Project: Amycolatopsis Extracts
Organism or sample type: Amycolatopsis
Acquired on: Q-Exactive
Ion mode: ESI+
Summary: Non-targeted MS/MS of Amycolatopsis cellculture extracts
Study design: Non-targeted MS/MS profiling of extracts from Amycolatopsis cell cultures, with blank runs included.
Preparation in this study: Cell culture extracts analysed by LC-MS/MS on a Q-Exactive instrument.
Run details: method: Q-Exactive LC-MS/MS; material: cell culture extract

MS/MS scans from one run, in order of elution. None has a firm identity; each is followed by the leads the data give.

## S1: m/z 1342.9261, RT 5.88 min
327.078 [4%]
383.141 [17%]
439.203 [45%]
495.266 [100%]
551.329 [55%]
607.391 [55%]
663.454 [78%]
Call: Ion formula C84H130NO8P2+; adduct and structure open. Another ion of the same compound would help confirm this. Much of the strong signal is not assigned to this ion.

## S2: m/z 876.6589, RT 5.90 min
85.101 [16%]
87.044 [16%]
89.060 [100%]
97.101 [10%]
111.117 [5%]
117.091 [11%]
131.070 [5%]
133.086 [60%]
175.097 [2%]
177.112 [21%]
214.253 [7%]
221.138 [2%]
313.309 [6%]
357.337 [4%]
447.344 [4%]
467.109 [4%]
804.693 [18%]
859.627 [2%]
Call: Tentatively CCCCCCCCCCCCCCCCOCCOCCOCCOCCOCCOCCOCCOCCOCCOCCOCCOCCOCCOCCO or a related isomer (C44H90O15, [M+NH4]+). Class: Organooxygen compounds.
Fragment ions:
- 85.101 C6H13+
- 87.044 C4H7O2+
- 89.060 C4H9O2+
- 97.101 C7H13+
- 111.117 C8H15+
- 117.091 C6H13O2+
- 131.070 C6H11O3+
- 133.086 C6H13O3+
- 177.112 C8H17O4+
- 214.253 C14H32N+
- 313.309 C20H41O2+
- 357.337 C22H45O3+
Structure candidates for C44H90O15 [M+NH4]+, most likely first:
- CCCCCCCCCCCCCCCCOCCOCCOCCOCCOCCOCCOCCOCCOCCOCCOCCOCCOCCOCCO (0.43)
- other (0.57)

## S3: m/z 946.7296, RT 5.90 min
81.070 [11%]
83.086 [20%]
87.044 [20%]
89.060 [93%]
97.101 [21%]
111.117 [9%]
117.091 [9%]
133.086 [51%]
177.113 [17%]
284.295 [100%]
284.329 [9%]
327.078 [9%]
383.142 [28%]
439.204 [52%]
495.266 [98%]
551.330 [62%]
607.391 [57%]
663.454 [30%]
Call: Fragments with one fitting formula: 133.086 C6H13O3+, 111.117 C8H15+, 97.101 C7H13+, 89.060 C4H9O2+, 87.044 C4H7O2+, 83.086 C6H11+, 81.070 C6H9+.

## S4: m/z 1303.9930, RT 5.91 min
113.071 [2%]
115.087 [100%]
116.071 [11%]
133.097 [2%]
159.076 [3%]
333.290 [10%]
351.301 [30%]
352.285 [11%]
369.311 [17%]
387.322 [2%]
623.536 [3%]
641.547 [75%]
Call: Fragments with one fitting formula: 116.071 C5H10NO2+, 115.087 C5H11N2O+.

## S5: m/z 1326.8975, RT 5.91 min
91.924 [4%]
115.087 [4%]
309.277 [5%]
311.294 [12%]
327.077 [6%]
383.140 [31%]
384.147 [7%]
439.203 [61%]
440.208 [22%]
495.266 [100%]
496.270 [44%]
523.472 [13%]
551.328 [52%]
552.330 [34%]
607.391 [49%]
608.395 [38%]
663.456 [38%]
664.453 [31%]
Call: Tentative composition C72H128NO20+. Another ion of the same compound would help confirm this.

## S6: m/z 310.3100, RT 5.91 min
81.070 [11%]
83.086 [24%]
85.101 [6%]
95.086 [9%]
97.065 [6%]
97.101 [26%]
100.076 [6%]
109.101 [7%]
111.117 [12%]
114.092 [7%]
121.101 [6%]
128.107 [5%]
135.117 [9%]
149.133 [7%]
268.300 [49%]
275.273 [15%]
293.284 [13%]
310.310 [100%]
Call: Tentative composition C20H40NO+. Possibly formed in the source.
Fragment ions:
- 81.070 C6H9+
- 83.086 C6H11+
- 85.101 C6H13+
- 95.086 C7H11+
- 97.065 C6H9O+
- 97.101 C7H13+
- 100.076 C5H10NO+
- 109.101 C8H13+
- 111.117 C8H15+
- 114.092 C6H12NO+
- 121.101 C9H13+
- 128.107 C7H14NO+
- 135.117 C10H15+
- 149.133 C11H17+
- 268.300 C18H38N+
- 275.273 C20H35+
- 293.284 C20H37O+
- 310.310 precursor

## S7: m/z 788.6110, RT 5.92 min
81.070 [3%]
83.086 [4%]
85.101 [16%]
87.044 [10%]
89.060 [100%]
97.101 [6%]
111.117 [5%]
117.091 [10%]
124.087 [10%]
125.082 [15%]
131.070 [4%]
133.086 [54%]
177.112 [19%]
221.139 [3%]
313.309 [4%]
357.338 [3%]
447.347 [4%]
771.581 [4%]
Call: Tentatively CCCCCCCCCCCCCCCCOCCOCCOCCOCCOCCOCCOCCOCCOCCOCCOCCOCCO or a related isomer (C40H82O13, [M+NH4]+). Class: Organooxygen compounds.
Fragment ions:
- 83.086 C6H11+
- 85.101 C6H13+
- 87.044 C4H7O2+
- 89.060 C4H9O2+
- 97.101 C7H13+
- 111.117 C8H15+
- 117.091 C6H13O2+
- 131.070 C6H11O3+
- 133.086 C6H13O3+
- 177.112 C8H17O4+
- 313.309 C20H41O2+
- 771.581 C40H83O13+
Structure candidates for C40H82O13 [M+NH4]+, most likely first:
- CCCCCCCCCCCCCCCCOCCOCCOCCOCCOCCOCCOCCOCCOCCOCCOCCOCCO (0.38)
- CCCCCCCCC(CCCCCC)COCCOCCOCCOCCOCCOCCOCCOCCOCCOCCOCCOCCO (0.05)
- CCCCCCCCCCCCC(CC)COCCOCCOCCOCCOCCOCCOCCOCCOCCOCCOCCOCCO (0.04)
- other (0.53)

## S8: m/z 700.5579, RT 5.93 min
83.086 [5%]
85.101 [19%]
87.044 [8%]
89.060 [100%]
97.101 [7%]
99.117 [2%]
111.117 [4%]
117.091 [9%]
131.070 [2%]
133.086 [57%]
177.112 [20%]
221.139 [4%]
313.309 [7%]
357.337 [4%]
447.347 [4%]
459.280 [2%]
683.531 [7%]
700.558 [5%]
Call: Tentatively CCCCCCCCCCCCCCCCOCCOCCOCCOCCOCCOCCOCCOCCOCCOCCO or a related isomer (C36H74O11, [M+NH4]+). Class: Organooxygen compounds.
Fragment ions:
- 83.086 C6H11+
- 85.101 C6H13+
- 87.044 C4H7O2+
- 89.060 C4H9O2+
- 97.101 C7H13+
- 111.117 C8H15+
- 117.091 C6H13O2+
- 133.086 C6H13O3+
- 177.112 C8H17O4+
- 221.139 C10H21O5+
- 313.309 C20H41O2+
- 683.531 C36H75O11+
- 700.558 precursor
Structure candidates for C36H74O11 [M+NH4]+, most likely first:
- CCCCCCCCCCCCCCCCOCCOCCOCCOCCOCCOCCOCCOCCOCCOCCO (0.51)
- other (0.49)

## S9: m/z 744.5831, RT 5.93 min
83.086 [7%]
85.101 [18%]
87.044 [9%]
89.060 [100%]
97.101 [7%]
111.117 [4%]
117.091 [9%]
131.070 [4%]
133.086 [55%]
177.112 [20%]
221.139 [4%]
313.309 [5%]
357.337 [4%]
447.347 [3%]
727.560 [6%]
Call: Tentatively CCCCCCCCCCCCCCCCOCCOCCOCCOCCOCCOCCOCCOCCOCCOCCOCCO or a related isomer (C38H78O12, [M+NH4]+). Class: Organooxygen compounds.
Fragment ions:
- 83.086 C6H11+
- 85.101 C6H13+
- 87.044 C4H7O2+
- 89.060 C4H9O2+
- 97.101 C7H13+
- 117.091 C6H13O2+
- 131.070 C6H11O3+
- 133.086 C6H13O3+
- 177.112 C8H17O4+
- 221.139 C10H21O5+
- 313.309 C20H41O2+
- 727.560 C38H79O12+
Structure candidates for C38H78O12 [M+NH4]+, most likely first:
- CCCCCCCCCCCCCCCCOCCOCCOCCOCCOCCOCCOCCOCCOCCOCCOCCO (0.63)
- other (0.37)

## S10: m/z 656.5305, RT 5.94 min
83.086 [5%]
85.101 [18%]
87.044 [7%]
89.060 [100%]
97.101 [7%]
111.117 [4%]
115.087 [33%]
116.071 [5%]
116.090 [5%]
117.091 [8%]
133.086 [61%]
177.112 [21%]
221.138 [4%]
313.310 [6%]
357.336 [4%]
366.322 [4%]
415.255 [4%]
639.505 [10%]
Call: Tentatively CCCCCCCCCCCCCCCCOCCOCCOCCOCCOCCOCCOCCOCCOCCO or a related isomer (C34H70O10, [M+NH4]+). Class: Organooxygen compounds.
Fragment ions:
- 83.086 C6H11+
- 85.101 C6H13+
- 87.044 C4H7O2+
- 97.101 C7H13+
- 313.310 C20H41O2+
- 357.336 C22H45O3+
- 415.255 C18H39O10+
- 639.505 C34H71O10+
Structure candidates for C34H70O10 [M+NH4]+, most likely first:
- CCCCCCCCCCCCCCCCOCCOCCOCCOCCOCCOCCOCCOCCOCCO (0.65)
- other (0.35)

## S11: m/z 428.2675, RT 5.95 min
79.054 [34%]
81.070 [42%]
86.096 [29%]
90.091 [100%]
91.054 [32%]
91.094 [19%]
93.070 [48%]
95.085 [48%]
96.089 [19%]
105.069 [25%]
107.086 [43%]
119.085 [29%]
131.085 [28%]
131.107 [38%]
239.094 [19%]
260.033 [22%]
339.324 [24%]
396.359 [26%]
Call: Fragments with one fitting formula: 131.085 C10H11+, 119.085 C9H11+, 107.086 C8H11+, 105.069 C8H9+, 95.085 C7H11+, 93.070 C7H9+, 91.054 C7H7+, 90.091 C4H12NO+, 86.096 C5H12N+, 81.070 C6H9+, 79.054 C6H7+.

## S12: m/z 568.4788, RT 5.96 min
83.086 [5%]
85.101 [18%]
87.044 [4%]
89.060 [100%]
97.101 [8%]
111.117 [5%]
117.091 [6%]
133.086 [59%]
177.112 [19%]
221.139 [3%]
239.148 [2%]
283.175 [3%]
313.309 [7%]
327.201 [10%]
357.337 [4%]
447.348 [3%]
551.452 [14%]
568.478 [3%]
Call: Tentatively CCCCCCCCCCCCCCCCOCCOCCOCCOCCOCCOCCOCCO or a related isomer (C30H62O8, [M+NH4]+). Class: Organooxygen compounds.
Fragment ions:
- 83.086 C6H11+
- 85.101 C6H13+
- 97.101 C7H13+
- 111.117 C8H15+
- 117.091 C6H13O2+
- 327.201 C14H31O8+
- 551.452 C30H63O8+
- 568.478 precursor
Structure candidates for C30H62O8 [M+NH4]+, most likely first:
- CCCCCCCCCCCCCCCCOCCOCCOCCOCCOCCOCCOCCO (0.70)
- other (0.30)

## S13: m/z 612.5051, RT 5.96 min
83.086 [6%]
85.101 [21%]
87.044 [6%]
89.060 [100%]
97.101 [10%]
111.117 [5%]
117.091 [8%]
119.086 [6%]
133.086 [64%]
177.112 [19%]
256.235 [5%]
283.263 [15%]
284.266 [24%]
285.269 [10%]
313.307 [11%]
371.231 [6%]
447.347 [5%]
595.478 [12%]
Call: Tentatively CCCCCCCCCCCCCCCCOCCOCCOCCOCCOCCOCCOCCOCCO or a related isomer (C32H66O9, [M+NH4]+). Class: Organooxygen compounds.
Fragment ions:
- 83.086 C6H11+
- 85.101 C6H13+
- 87.044 C4H7O2+
- 97.101 C7H13+
- 111.117 C8H15+
- 117.091 C6H13O2+
- 119.086 C9H11+
- 283.263 C18H35O2+
- 595.478 C32H67O9+
Structure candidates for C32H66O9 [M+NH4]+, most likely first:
- CCCCCCCCCCCCCCCCOCCOCCOCCOCCOCCOCCOCCOCCO (0.52)
- other (0.48)

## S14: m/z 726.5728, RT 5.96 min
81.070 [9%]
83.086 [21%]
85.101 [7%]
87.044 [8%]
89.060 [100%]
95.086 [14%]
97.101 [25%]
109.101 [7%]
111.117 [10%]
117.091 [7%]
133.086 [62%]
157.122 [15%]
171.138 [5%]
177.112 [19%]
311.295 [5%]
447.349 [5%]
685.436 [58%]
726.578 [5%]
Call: Tentatively CCCCCCCCC=CCCCCCCCCOCCOCCOCCOCCOCCOCCOCCOCCOCCOCCO or a related isomer (C38H76O11, [M+NH4]+).
Fragment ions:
- 81.070 C6H9+
- 83.086 C6H11+
- 85.101 C6H13+
- 87.044 C4H7O2+
- 95.086 C7H11+
- 97.101 C7H13+
- 109.101 C8H13+
- 111.117 C8H15+
- 117.091 C6H13O2+
- 157.122 C9H17O2+
- 171.138 C10H19O2+
- 311.295 C20H39O2+
- 726.578 precursor
Structure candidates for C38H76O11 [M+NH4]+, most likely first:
- CCCCCCCCC=CCCCCCCCCOCCOCCOCCOCCOCCOCCOCCOCCOCCOCCO (0.58)
- other (0.42)

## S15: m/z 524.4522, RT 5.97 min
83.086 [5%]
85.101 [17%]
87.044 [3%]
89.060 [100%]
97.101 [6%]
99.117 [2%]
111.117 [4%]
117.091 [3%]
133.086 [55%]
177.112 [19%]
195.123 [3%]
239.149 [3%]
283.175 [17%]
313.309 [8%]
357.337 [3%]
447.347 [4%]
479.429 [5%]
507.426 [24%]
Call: Tentatively CCCCCCCCCCCCCCCCOCCOCCOCCOCCOCCOCCO or a related isomer (C28H58O7, [M+NH4]+). Class: Organooxygen compounds.
Fragment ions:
- 83.086 C6H11+
- 85.101 C6H13+
- 97.101 C7H13+
- 111.117 C8H15+
- 283.175 C12H27O7+
- 507.426 C28H59O7+
Structure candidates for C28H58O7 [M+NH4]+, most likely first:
- CCCCCCCCCCCCCCCCOCCOCCOCCOCCOCCOCCO (0.57)
- other (0.43)
